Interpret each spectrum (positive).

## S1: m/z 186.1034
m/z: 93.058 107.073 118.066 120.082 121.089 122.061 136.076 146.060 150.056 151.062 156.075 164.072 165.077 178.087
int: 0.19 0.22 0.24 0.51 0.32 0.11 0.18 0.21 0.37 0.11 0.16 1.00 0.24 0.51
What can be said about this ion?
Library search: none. No formula scored well. Small ions: 118.066 C8H8N+. RT 5.0 min.

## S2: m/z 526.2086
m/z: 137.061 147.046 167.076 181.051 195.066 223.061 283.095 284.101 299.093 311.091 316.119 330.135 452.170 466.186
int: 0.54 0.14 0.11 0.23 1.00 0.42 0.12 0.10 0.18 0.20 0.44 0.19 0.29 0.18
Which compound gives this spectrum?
Ion formula probably C28H32NO9+. Confidence 0.57. RT 5.4 min.
Fragment ions: 330.135: C18H20NO5+; 316.119: C17H18NO5+; 299.093: C17H15O5+; 223.061: C11H11O5+; 195.066: C10H11O4+; 181.051: C9H9O4+

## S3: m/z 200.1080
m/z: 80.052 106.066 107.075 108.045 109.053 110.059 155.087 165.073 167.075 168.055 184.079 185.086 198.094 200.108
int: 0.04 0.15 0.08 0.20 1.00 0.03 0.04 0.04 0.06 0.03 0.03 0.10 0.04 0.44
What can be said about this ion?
C13H14NO+; most likely C13H13NO as [M+H]+. No structure assigned. This scan alone may not settle the call. Confidence 0.88. RT 5.6 min.
Fragment ions: 200.108: C13H14NO+ precursor; 109.053: C6H7NO+•; 108.045: C6H6NO+ (loss of C7H8); 106.066: C7H8N+ (loss of C6H6O)

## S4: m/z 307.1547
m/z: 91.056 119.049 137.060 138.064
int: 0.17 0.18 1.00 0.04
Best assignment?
C17H23O5+; most likely C17H22O5 as [M+H]+. No structure assigned. Confidence 0.82. RT 5.9 min.
Fragment ions: 119.049: C8H7O+; 91.056: C7H7+

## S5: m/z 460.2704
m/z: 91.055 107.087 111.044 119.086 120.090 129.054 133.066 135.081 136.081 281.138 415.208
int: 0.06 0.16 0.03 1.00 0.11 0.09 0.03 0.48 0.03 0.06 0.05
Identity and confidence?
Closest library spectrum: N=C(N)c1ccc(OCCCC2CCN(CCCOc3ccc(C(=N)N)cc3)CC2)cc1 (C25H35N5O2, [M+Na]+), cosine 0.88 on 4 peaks; too weak to name it. No formula scored well. Small ions: 135.081 C9H11O+, 119.086 C9H11+, 107.087 C8H11+, 91.055 C7H7+. RT 6.3 min.

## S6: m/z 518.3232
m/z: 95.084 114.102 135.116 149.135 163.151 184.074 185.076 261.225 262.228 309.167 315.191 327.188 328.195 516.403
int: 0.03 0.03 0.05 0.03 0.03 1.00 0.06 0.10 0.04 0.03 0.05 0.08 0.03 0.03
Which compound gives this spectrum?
A weak lead: LPC 18:3, C26H48NO7P, [M+H]+. This scan alone may not settle the call. Confidence 0.60. RT 6.4 min.
Fragment ions: 184.074: C5H15NO4P+

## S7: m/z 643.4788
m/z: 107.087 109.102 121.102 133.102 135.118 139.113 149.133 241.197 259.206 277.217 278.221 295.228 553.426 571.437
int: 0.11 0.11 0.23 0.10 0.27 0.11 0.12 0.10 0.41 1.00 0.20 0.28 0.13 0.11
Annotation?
C36H67O9+; most likely C36H66O9 as [M+H]+. No structure assigned. Confidence 0.71. RT 6.6 min.
Fragment ions: 571.437: C36H59O5+ (loss of H8O4); 553.426: C36H57O4+ (loss of H10O5); 295.228: C18H31O3+; 277.217: C18H29O2+; 259.206: C18H27O+; 241.197: C18H25+; 149.133: C11H17+; 139.113: C9H15O+; 135.118: C10H15+; 133.102: C10H13+; 121.102: C9H13+; 109.102: C8H13+; 107.087: C8H11+

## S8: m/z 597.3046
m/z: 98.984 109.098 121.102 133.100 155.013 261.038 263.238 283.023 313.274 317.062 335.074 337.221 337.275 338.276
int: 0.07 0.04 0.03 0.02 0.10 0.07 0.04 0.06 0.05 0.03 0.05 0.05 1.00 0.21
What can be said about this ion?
A weak lead: LPI 18:2, C27H49O12P, [M+H]+. Confidence 0.65. RT 6.6 min.
Fragment ions: 337.275: C21H37O3+; 283.023: C8H12O9P+; 263.238: C18H31O+; 261.038: C6H14O9P+; 98.984: H4O4P+

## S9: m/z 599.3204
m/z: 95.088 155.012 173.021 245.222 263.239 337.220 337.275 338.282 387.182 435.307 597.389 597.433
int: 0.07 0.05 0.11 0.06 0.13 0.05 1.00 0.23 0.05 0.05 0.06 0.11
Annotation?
Ion formula probably C27H52O12P+. Another ion of the same compound would help confirm this. Confidence 0.87. RT 6.7 min.
Fragment ions: 387.182: C15H32O9P+; 337.275: C21H37O3+; 263.239: C18H31O+; 155.012: C3H8O5P+

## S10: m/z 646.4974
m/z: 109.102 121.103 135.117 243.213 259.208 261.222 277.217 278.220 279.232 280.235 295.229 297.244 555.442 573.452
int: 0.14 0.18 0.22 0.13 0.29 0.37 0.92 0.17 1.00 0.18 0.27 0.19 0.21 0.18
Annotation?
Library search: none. No formula scored well. Small ions: 109.102 C8H13+. RT 6.7 min.

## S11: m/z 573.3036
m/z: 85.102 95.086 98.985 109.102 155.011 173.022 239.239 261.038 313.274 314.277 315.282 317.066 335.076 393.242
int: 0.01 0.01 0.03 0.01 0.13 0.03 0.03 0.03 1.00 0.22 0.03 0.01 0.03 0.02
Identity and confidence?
Probably LPI 16:0, C25H49O12P, as [M+H]+. Confidence 0.90. RT 6.8 min.
Fragment ions: 313.274: C19H37O3+; 155.011: C3H8O5P+

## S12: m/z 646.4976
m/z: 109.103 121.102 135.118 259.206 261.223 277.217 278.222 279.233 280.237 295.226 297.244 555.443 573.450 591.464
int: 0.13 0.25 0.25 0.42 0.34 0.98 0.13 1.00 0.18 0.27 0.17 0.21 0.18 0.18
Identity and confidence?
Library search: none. No formula scored well. Small ions: 135.118 C10H15+, 121.102 C9H13+, 109.103 C8H13+. RT 6.8 min.

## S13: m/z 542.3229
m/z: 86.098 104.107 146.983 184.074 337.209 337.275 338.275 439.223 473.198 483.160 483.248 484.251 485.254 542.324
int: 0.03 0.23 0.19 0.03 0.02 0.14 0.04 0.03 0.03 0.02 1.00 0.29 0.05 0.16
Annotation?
The ion is C26H50NNaO7P+. This scan alone may not settle the call. RT 6.8 min.

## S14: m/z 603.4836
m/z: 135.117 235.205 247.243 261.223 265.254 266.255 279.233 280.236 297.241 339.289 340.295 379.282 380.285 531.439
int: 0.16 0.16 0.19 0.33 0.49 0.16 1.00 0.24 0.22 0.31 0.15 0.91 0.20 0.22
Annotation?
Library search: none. No formula scored well. RT 7.1 min.

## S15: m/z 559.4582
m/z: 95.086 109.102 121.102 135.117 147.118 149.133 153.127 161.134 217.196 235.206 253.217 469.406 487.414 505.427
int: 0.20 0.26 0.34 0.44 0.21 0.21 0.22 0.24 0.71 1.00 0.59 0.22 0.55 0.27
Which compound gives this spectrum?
C32H63O7+; most likely C32H62O7 as [M+H]+. No structure assigned. Confidence 0.94. RT 7.4 min.
Fragment ions: 505.427: C32H57O4+ (loss of 3 H2O); 469.406: C32H53O2+ (loss of H10O5); 253.217: C16H29O2+; 217.196: C16H25+; 149.133: C11H17+; 147.118: C11H15+; 135.117: C10H15+; 121.102: C9H13+; 109.102: C8H13+; 95.086: C7H11+
Candidates for C32H62O7 [M+H]+, with the chance of each: 17% O=C(O)CCCCCCCCC(O)CCCCCCOC(=O)CCCCCCCCC(O)CCCCCCO; 6% O=C(O)CCCCCCCCC(CCCCCCO)OC(=O)CCCCCCCCC(O)CCCCCCO; 77% not listed

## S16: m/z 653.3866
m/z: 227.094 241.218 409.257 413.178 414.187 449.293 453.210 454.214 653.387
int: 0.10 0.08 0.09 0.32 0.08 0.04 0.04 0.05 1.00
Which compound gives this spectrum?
C33H58NaO11+; most likely C33H58O11 as [M+Na]+. No structure assigned. Confidence 0.90. RT 8.9 min.
Fragment ions: 653.387: C33H58NaO11+ precursor; 453.210: C21H34NaO9+; 449.293: C26H41O6+; 409.257: C21H38NaO6+; 241.218: C15H29O2+; 227.094: C11H15O5+

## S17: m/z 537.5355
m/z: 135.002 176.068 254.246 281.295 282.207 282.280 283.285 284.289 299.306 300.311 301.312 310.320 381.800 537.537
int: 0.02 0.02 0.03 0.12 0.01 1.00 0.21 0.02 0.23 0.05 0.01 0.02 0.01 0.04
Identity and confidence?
[M+H]+ of C34H68N2O2; a weak lead is N-[2-(hexadecanoylamino)ethyl]hexadecanamide, CCCCCCCCCCCCCCCC(=O)NCCNC(=O)CCCCCCCCCCCCCCC or something close to it. This scan alone may not settle the call. Confidence 0.61. RT 12.0 min.
Fragment ions: 537.537: C34H69N2O2+ precursor; 282.280: C18H36NO+
Candidates for C34H68N2O2 [M+H]+, with the chance of each: 61% N-[2-(hexadecanoylamino)ethyl]hexadecanamide, CCCCCCCCCCCCCCCC(=O)NCCNC(=O)CCCCCCCCCCCCCCC; 39% not listed

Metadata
Source given for the study: food metagenome
MS platform: maXis
Sample: material: Olives_NFS; setting: solid material, frozen; method: C18 reverse phase UHPLC, ESI positive, Bruker maXis impact HD; food category: food_source_plant; extract: ethanol-water (19:1)
Dataset: GFOP - Food - Beverage - Data set 1
Tags: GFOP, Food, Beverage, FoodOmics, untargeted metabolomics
